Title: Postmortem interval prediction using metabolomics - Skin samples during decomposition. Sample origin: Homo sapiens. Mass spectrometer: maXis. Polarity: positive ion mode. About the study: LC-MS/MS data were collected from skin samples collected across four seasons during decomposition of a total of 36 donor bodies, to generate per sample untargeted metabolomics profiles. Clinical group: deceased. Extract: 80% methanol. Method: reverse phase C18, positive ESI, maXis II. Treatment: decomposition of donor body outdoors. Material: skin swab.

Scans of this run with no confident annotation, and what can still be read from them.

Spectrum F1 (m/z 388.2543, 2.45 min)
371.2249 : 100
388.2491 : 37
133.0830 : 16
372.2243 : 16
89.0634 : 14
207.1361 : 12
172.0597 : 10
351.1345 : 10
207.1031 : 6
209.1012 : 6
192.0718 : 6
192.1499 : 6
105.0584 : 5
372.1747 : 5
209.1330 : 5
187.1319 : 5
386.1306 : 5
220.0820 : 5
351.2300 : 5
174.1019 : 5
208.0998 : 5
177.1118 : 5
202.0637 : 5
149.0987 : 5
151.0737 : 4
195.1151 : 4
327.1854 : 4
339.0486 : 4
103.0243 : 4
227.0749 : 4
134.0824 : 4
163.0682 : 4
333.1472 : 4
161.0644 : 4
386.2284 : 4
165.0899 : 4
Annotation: Best ion formula, uncertain: C16H38NO9+. Another ion of the same compound would help confirm this.
Annotated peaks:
  372.2243 C15H34NO9+ (CH4 lost)
  371.2249 C16H35O9+ (NH3 lost)
  209.1330 C16H17+
  209.1012 C8H17O6+
  207.1361 C13H19O2+
  207.1031 C12H15O3+
  195.1151 C15H15+
  187.1319 C10H19O3+
  177.1118 C8H17O4+
  172.0597 C7H10NO4+
  151.0737 C9H11O2+

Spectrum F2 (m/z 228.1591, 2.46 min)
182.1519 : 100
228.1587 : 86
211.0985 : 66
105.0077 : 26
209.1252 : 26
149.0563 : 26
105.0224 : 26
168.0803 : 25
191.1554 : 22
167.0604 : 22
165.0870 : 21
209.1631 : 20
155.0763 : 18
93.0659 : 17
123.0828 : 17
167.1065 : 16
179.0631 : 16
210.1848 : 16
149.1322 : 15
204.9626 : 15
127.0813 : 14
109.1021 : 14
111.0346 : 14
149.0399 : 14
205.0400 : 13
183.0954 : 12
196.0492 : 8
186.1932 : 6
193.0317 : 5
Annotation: Best ion formula, uncertain: C12H22NO3+. A better scan would help confirm this.

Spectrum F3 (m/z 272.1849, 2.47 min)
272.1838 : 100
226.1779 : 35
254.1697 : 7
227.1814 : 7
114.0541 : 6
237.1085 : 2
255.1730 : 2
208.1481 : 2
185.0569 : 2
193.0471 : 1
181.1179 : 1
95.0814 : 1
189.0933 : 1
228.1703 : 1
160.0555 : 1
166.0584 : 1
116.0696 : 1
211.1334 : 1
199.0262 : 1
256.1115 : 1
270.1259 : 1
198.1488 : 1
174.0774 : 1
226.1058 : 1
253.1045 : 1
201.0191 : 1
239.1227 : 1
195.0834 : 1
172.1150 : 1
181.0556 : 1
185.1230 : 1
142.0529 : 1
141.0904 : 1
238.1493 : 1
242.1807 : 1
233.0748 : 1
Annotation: Best ion formula, uncertain: C14H26NO4+.
Annotated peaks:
  272.1838 C14H26NO4+ precursor
  226.1779 C13H24NO2+ (CH2O2 lost)
  114.0541 C5H8NO2+

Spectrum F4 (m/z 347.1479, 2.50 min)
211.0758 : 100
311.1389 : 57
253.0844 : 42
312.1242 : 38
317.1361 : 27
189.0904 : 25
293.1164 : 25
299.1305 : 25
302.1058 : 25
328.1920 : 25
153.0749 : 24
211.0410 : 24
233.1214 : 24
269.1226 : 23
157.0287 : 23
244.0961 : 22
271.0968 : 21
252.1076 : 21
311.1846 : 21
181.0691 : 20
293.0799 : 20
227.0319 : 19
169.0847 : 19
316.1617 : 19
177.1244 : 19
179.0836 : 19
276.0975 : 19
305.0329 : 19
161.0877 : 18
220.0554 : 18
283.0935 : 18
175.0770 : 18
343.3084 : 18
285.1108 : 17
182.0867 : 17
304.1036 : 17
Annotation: Losses from the precursor: CH2O to 317.1361, 3 H2O to 293.1164.

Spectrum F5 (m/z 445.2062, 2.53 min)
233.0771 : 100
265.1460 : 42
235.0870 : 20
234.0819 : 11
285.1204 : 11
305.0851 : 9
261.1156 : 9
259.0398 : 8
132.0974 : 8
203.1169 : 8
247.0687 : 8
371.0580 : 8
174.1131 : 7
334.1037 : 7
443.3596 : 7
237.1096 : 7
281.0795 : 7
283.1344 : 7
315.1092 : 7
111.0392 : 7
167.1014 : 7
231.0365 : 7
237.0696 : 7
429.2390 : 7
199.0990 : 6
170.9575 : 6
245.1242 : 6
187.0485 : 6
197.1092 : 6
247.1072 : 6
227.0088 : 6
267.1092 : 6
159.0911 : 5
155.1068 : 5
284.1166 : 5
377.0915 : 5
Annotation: Best ion formula, uncertain: C21H33O10+. A better scan would help confirm this. Much of the strong signal is not assigned to this ion.

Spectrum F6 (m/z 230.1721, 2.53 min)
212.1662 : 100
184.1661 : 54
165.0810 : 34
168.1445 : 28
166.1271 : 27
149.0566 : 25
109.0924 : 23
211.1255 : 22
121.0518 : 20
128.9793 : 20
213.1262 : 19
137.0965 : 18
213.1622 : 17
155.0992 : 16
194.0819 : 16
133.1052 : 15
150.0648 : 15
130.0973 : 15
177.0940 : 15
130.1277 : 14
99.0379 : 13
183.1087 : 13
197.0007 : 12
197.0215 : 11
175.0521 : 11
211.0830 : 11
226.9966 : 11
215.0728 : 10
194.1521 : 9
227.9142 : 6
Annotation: Composition C12H24NO3+; not identified further. A better scan would help confirm this.

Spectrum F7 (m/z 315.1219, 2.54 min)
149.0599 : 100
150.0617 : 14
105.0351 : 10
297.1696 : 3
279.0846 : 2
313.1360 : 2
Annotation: [M+H]+ of C18H18O5; best candidate, uncertain: Diethylene glycol dibenzoate, O=C(OCCOCCOC(=O)c1ccccc1)c1ccccc1. A better scan would help confirm this.
Annotated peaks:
  149.0599 C9H9O2+
  105.0351 C7H5O+
Candidates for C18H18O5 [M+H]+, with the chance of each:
  Diethylene glycol dibenzoate, O=C(OCCOCCOC(=O)c1ccccc1)c1ccccc1, p=0.61
  other, p=0.39

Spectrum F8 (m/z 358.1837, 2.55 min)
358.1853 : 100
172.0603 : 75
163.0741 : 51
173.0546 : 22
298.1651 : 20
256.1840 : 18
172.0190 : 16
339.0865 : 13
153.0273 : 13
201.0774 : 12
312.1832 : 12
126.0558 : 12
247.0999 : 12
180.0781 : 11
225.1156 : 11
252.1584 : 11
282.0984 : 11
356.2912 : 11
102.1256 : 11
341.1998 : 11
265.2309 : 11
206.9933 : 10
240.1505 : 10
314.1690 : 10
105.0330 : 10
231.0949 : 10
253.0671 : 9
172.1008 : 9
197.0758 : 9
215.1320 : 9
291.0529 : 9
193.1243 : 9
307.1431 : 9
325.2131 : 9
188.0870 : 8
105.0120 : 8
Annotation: Best ion formula, uncertain: C17H28NO7+. A better scan would help confirm this.
Annotated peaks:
  358.1853 C17H28NO7+ precursor
  312.1832 C16H26NO5+ (CH2O2 lost)
  298.1651 C15H24NO5+ (C2H4O2 lost)
  252.1584 C14H22NO3+
  201.0774 C9H13O5+
  193.1243 C12H17O2+
  172.0603 C7H10NO4+
  163.0741 C10H11O2+
  126.0558 C6H8NO2+
  105.0330 C7H5O+

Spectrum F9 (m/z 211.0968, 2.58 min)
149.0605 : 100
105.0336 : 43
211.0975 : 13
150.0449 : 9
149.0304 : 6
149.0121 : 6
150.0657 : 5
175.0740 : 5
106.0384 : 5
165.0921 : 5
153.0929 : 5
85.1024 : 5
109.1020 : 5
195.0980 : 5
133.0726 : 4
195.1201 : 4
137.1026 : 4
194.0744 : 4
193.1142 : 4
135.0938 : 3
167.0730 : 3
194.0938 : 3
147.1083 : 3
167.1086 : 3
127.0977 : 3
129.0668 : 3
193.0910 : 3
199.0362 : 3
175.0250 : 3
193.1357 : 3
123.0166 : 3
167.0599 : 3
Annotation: [M+H]+ of C11H14O4, probably 2-(2-Hydroxyethoxy)ethyl benzoate, O=C(OCCOCCO)c1ccccc1. A better scan would help confirm this.
Annotated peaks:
  211.0975 C11H15O4+ precursor
  175.0740 C11H11O2+ (2 H2O lost)
  165.0921 C10H13O2+ (CH2O2 lost)
  149.0605 C9H9O2+ (C2H6O2 lost)
  109.1020 C8H13+
  105.0336 C7H5O+ benzoyl
Candidates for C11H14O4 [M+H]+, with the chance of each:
  2-(2-Hydroxyethoxy)ethyl benzoate, O=C(OCCOCCO)c1ccccc1, p=0.71
  other, p=0.29

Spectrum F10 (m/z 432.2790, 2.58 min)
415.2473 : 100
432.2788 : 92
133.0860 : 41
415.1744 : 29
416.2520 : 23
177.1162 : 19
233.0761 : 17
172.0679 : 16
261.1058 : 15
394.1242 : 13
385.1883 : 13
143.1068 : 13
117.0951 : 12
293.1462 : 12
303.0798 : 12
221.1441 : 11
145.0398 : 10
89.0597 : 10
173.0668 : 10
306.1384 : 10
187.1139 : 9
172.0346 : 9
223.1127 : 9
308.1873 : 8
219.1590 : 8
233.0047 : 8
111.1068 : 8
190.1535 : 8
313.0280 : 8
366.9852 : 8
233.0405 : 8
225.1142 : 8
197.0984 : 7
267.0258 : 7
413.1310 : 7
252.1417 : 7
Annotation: Best ion formula, uncertain: C18H42NO10+. Another ion of the same compound would help confirm this.

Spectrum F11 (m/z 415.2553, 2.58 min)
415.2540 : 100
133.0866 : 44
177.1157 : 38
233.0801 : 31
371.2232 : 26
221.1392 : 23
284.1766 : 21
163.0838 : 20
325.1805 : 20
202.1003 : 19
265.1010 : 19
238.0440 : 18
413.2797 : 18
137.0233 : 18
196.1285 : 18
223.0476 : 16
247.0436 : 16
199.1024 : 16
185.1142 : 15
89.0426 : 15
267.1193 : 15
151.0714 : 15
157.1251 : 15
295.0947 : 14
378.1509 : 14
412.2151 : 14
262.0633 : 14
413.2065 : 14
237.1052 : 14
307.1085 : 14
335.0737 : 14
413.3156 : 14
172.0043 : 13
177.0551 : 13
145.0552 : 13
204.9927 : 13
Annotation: Composition C18H39O10+; not identified further. A better scan would help confirm this. Much of the strong signal is not assigned to this ion.

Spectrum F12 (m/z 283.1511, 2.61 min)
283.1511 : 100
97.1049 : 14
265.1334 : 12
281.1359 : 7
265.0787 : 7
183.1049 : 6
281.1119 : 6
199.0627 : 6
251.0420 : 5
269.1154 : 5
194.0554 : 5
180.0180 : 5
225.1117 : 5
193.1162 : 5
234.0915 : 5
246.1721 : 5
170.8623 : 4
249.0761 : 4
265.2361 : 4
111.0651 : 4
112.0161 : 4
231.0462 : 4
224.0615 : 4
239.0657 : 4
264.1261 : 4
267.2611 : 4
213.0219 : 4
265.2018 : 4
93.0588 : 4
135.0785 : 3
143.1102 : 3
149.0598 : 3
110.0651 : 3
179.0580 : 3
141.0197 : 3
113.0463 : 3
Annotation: Best ion formula, uncertain: C15H23O5+. A better scan would help confirm this.

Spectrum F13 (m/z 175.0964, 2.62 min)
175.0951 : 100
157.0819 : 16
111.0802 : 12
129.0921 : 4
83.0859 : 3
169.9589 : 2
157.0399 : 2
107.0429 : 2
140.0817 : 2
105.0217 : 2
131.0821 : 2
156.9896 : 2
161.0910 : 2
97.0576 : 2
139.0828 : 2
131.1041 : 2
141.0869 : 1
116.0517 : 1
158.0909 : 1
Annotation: Composition C8H15O4+; not identified further. A better scan would help confirm this.

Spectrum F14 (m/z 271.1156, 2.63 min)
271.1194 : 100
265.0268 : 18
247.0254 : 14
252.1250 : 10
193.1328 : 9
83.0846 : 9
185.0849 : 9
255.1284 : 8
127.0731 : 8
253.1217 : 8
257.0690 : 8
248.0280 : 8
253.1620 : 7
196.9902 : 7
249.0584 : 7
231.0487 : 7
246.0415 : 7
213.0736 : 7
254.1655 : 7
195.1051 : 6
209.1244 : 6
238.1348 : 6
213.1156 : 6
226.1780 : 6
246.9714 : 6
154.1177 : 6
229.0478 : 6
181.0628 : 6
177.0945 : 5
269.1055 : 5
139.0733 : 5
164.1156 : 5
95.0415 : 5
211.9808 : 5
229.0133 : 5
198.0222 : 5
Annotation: Losses from the precursor: C5H8O4 to 139.0733. Low-mass fragments fit 83.0846 C6H11+.

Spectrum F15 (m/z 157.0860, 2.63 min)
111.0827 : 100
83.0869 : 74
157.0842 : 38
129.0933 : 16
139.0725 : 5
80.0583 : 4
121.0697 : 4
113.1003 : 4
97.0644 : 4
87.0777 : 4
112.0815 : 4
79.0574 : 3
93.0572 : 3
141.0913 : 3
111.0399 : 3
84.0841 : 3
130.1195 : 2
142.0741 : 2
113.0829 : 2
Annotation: Composition C8H13O3+; not identified further. A better scan would help confirm this.

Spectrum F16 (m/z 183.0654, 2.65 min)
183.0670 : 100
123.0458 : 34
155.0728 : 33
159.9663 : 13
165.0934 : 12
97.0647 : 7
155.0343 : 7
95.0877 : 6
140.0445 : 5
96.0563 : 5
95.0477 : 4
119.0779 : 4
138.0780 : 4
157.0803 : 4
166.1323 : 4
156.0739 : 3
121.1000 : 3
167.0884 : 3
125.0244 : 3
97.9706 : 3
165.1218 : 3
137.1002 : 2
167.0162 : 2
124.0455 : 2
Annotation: Composition C9H11O4+; not identified further. A better scan would help confirm this.
